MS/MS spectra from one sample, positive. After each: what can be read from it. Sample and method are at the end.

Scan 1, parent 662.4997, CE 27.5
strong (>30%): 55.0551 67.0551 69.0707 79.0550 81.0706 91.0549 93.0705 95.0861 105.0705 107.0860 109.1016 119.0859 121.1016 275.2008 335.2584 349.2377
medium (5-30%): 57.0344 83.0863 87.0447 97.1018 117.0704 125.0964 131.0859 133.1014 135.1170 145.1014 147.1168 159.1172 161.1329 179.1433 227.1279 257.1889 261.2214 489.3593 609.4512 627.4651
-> Neutral losses: H2O + NH3 to 627.4651. Ion formula probably C39H68NO7+.

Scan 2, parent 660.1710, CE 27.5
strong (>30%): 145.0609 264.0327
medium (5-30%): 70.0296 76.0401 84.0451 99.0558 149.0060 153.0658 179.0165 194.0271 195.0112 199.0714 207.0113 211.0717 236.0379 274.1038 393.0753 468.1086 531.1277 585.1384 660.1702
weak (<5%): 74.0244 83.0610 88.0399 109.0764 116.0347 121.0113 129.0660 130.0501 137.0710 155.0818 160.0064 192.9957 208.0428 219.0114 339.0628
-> Neutral losses: C2H5NO2 to 585.1384. C26H34N3O15S+; most likely C26H33N3O15S as [M+H]+. No structure assigned.

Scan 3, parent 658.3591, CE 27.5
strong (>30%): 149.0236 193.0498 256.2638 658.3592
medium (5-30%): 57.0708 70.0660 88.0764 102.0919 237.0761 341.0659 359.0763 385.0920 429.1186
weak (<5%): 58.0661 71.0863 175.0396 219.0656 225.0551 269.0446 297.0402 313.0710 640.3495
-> Formula candidates: C36H52NO10+ 0.83. If C36H52NO10+: fragment formulas: 256.2638 C16H34NO+, 193.0498 C10H9O4+. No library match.

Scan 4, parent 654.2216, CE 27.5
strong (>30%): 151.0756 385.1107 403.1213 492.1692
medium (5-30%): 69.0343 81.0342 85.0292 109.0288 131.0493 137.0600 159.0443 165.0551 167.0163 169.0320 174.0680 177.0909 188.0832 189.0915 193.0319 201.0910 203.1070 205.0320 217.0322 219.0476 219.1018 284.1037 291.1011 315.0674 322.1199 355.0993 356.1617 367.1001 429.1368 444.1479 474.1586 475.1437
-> Neutral losses: C6H10O5 to 492.1692, C6H12O6 to 474.1586. Low-mass fragments fit 109.0288 C6H5O2+, 81.0342 C5H5O+. No formula scored well. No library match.

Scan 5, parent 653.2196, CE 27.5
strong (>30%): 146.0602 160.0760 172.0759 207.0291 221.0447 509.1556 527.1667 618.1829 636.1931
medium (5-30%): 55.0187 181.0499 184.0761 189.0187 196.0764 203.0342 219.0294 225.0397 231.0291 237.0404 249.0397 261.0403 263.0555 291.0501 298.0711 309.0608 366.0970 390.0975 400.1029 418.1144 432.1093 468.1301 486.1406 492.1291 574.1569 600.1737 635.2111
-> Neutral losses: NH3 to 636.1931, H2O + NH3 to 618.1829. Formula candidates: C29H37N2O15+ 0.84. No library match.

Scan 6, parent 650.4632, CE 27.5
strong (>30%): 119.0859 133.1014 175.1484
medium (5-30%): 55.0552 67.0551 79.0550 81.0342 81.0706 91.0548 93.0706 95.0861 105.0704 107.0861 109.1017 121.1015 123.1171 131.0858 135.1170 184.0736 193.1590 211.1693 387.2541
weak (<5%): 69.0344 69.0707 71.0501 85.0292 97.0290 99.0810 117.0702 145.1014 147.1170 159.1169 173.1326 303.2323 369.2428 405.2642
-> Main product ions: 175.1484 C13H19+, 133.1014 C10H13+, 119.0859 C9H11+. C37H64NO8+; most likely C37H60O8 as [M+NH4]+. No structure assigned.

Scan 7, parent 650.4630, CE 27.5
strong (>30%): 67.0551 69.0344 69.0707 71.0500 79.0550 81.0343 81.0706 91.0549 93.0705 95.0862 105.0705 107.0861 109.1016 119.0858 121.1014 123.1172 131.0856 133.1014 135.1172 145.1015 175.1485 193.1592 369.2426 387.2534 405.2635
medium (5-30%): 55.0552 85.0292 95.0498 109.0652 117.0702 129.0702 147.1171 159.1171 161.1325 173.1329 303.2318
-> C37H64NO8+; most likely C37H60O8 as [M+NH4]+. No structure assigned.

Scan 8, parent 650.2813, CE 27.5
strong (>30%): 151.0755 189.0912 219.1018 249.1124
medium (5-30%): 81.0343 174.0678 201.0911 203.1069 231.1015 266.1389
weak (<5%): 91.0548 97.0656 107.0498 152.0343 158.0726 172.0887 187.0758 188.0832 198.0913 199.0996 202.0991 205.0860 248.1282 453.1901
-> Formula candidates: C32H44NO13+ 0.64. If C32H44NO13+: assigned ions: 249.1124 C14H17O4+, 219.1018 C13H15O3+, 201.0911 C13H13O2+, 189.0912 C12H13O2+, 151.0755 C9H11O2+, 81.0343 C5H5O+. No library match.

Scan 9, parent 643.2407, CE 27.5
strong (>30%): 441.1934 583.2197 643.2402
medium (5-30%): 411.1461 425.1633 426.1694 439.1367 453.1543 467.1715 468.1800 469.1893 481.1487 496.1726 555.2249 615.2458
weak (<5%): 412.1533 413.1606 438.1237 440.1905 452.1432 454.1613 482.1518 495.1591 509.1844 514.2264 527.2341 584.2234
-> Neutral losses: CO to 615.2458, C2H4O2 to 583.2197. C34H35N4O9+; most likely C34H34N4O9 as [M+H]+. No structure assigned.

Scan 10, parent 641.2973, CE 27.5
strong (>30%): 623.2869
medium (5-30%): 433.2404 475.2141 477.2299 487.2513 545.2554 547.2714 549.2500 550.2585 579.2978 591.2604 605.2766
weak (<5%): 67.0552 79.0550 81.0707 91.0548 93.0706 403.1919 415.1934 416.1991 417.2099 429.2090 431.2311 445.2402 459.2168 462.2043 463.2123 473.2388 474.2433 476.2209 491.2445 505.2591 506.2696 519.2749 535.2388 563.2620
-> Neutral losses: H2O to 623.2869, 2 H2O to 605.2766. Fragment formulas: 623.2869 C36H39N4O6+, 605.2766 C36H37N4O5+, 591.2604 C35H35N4O5+, 579.2978 C35H39N4O4+, 549.2500 C33H33N4O4+, 433.2404 C29H29N4+. C36H41N4O7+; most likely C36H40N4O7 as [M+H]+. No structure assigned.

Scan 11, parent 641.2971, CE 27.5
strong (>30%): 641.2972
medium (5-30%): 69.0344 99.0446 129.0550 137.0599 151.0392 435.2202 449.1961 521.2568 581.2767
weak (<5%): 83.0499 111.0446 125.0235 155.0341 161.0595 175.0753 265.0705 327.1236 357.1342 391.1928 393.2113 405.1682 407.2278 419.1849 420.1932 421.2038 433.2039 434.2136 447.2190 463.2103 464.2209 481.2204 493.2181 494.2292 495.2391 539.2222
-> Neutral losses: C2H4O2 to 581.2767, C6H10O4 to 495.2391. Low-mass fragments fit 155.0341 C7H7O4+, 129.0550 C6H9O3+, 111.0446 C6H7O2+, 99.0446 C5H7O2+, 83.0499 C5H7O+. No formula scored well. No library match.

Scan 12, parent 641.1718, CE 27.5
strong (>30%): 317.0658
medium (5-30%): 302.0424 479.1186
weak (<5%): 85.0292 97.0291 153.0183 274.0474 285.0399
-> Neutral losses: C6H10O5 to 479.1186, C12H20O10 to 317.0658. C28H33O17+; most likely C28H32O17 as [M+H]+. No structure assigned.
Ranked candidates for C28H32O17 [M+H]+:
  Isorhamnetin 3-gentiobioside, COc1cc(-c2oc3cc(O)cc(O)c3c(=O)c2OC2OC(COC3OC(CO)C(O)C(O)C3O)C(O)C(O)C2O)ccc1O (0.30)
  Isorhamnetin 3-sophoroside, COc1cc(-c2oc3cc(O)cc(O)c3c(=O)c2OC2OC(CO)C(O)C(O)C2OC2OC(CO)C(O)C(O)C2O)ccc1O (0.09)
  RH-Mpap, COc1cc(O)c2c(=O)c(OC3OC(CO)C(O)C(O)C3OC3OC(CO)C(O)C(O)C3O)c(-c3ccc(O)c(O)c3)oc2c1 (0.03)
  none of these (0.58)

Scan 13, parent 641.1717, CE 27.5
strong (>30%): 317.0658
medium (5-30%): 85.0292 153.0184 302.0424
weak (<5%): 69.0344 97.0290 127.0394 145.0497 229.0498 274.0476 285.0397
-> Neutral losses: C12H20O10 to 317.0658. Main product ions: 317.0658 C16H13O7+, 153.0184 C7H5O4+, 85.0292 C4H5O2+. C28H33O17+; most likely C28H32O17 as [M+H]+. No structure assigned. Class: Flavonoids.
Ranked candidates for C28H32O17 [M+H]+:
  Isorhamnetin 3-gentiobioside, COc1cc(-c2oc3cc(O)cc(O)c3c(=O)c2OC2OC(COC3OC(CO)C(O)C(O)C3O)C(O)C(O)C2O)ccc1O (0.30)
  Isorhamnetin 3-sophoroside, COc1cc(-c2oc3cc(O)cc(O)c3c(=O)c2OC2OC(CO)C(O)C(O)C2OC2OC(CO)C(O)C(O)C2O)ccc1O (0.09)
  RH-Mpap, COc1cc(O)c2c(=O)c(OC3OC(CO)C(O)C(O)C3OC3OC(CO)C(O)C(O)C3O)c(-c3ccc(O)c(O)c3)oc2c1 (0.03)
  none of these (0.58)

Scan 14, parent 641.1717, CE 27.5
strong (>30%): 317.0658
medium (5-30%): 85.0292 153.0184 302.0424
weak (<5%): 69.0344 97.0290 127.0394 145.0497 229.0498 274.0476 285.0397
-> Neutral losses: C12H20O10 to 317.0658. C28H33O17+; most likely C28H32O17 as [M+H]+. No structure assigned.
Ranked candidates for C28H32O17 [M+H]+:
  Isorhamnetin 3-gentiobioside, COc1cc(-c2oc3cc(O)cc(O)c3c(=O)c2OC2OC(COC3OC(CO)C(O)C(O)C3O)C(O)C(O)C2O)ccc1O (0.30)
  Isorhamnetin 3-sophoroside, COc1cc(-c2oc3cc(O)cc(O)c3c(=O)c2OC2OC(CO)C(O)C(O)C2OC2OC(CO)C(O)C(O)C2O)ccc1O (0.09)
  RH-Mpap, COc1cc(O)c2c(=O)c(OC3OC(CO)C(O)C(O)C3OC3OC(CO)C(O)C(O)C3O)c(-c3ccc(O)c(O)c3)oc2c1 (0.03)
  none of these (0.58)

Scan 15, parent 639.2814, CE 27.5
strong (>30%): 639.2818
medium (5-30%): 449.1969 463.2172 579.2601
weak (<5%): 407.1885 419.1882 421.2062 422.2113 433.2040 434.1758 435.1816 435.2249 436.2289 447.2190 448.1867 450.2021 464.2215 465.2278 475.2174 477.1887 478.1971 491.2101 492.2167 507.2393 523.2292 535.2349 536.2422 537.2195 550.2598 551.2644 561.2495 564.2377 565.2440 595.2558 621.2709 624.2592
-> Neutral losses: H2O to 621.2709, C2H4O2 to 579.2601, C5H8O4 to 507.2393. Peaks explained: 579.2601 C34H35N4O5+, 561.2495 C34H33N4O4+, 463.2172 C34H27N2+. C36H39N4O7+; most likely C36H38N4O7 as [M+H]+. No structure assigned. Class: Tetrapyrroles and derivatives.

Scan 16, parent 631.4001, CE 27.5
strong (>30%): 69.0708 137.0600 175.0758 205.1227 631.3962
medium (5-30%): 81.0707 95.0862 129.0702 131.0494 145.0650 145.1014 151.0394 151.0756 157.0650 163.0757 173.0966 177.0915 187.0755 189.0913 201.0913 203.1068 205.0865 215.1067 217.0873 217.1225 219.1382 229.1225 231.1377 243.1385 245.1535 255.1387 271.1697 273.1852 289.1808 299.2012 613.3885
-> Assigned ions: 205.1227 C13H17O2+, 175.0758 C11H11O2+, 137.0600 C8H9O2+, 69.0708 C5H9+. Ion formula probably C40H55O6+.

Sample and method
Organism listed for the study: Zanthoxylum armatum
Instrument: Q Exactive
Dataset: Reference metabolome of Zanthoxylum armatum, several tissues, redundant spectra removed
